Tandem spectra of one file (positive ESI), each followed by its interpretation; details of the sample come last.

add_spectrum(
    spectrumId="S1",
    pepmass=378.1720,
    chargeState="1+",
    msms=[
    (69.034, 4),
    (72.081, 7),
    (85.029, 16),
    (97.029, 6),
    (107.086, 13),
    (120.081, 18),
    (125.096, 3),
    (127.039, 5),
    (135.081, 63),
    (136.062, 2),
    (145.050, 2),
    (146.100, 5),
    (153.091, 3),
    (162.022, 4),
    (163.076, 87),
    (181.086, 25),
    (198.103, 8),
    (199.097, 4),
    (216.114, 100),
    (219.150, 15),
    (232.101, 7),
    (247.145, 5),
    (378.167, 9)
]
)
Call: Fragments with one fitting formula: 135.081 C9H11O+, 120.081 C8H10N+, 107.086 C8H11+, 97.029 C5H5O2+, 85.029 C4H5O2+, 72.081 C4H10N+. Often a marker: 120.081 (phenylalanine immonium); isomers are possible. Retention time: 5.0 min.

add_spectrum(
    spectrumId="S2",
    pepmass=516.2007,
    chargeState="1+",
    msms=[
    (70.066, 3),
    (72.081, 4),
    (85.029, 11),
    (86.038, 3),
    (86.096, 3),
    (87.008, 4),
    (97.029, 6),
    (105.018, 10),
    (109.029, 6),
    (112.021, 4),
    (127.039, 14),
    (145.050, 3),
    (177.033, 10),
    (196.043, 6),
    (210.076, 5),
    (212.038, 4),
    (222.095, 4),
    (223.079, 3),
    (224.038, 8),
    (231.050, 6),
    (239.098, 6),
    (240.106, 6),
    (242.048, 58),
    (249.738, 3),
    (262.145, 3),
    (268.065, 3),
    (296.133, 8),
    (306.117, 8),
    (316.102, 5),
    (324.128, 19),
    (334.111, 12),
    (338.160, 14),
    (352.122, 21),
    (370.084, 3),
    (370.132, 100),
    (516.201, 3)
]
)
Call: Fragments with one fitting formula: 127.039 C6H7O3+, 109.029 C6H5O2+, 105.018 C3H5O4+, 97.029 C5H5O2+, 85.029 C4H5O2+. Retention time: 5.1 min.

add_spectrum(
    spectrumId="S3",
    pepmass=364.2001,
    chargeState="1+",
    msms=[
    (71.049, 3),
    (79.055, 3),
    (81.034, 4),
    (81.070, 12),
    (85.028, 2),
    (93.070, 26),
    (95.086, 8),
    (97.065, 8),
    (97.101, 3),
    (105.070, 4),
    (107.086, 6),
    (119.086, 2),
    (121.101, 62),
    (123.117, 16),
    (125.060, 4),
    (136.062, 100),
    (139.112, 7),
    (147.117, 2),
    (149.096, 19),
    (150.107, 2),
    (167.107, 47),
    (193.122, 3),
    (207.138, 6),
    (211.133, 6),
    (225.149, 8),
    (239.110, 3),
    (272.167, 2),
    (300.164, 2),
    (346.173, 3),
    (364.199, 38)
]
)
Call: Likely formula C17H25N5O4 ([M+H]+, ion C17H26N5O4+). Estimated probability 0.84. Retention time: 5.1 min.
Annotated peaks: 364.199: precursor; 225.149: C13H21O3+ loss of C4H5N5O; 211.133: C12H19O3+ loss of C5H7N5O; 207.138: C13H19O2+ loss of C4H7N5O2; 167.107: C10H15O2+ loss of C7H11N5O2; 149.096: C10H13O+; 139.112: C9H15O+; 136.062: C5H6N5+; 125.060: C7H9O2+; 123.117: C9H15+; 121.101: C9H13+; 107.086: C8H11+; 105.070: C8H9+; 97.065: C6H9O+; 95.086: C7H11+; 93.070: C7H9+; 81.070: C6H9+

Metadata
Mass spectrometer: Q Exactive
Method: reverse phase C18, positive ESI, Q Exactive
Extract: methanol-water 1:1
Material: Tomato
Dataset: Burger ingredients common human diet
Accession: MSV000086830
